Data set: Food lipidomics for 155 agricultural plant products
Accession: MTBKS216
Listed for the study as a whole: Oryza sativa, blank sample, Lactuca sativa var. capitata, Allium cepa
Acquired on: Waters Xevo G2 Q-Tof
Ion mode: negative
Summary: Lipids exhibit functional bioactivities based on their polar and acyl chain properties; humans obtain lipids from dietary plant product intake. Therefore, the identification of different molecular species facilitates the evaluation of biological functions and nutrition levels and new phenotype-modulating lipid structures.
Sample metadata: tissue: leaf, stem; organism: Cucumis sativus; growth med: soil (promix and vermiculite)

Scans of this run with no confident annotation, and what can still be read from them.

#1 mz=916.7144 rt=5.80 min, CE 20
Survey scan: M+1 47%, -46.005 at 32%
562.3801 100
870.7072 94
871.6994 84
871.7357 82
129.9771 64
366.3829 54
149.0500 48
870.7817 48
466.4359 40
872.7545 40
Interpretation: Peaks explained: 870.7072 C50H96NO10-, 129.9771 C3NO5-. Tentative composition C51H98NO12-.

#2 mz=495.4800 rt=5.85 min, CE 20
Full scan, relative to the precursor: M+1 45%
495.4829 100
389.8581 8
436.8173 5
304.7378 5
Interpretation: Tentative composition C32H63O3-.

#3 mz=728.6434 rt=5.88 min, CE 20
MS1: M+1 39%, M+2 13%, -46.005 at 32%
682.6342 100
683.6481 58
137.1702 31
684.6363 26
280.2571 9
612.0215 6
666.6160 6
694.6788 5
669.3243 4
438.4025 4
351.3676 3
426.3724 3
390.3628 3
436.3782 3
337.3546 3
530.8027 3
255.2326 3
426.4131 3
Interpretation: The ion is C43H86NO7-. A better scan would help confirm this.
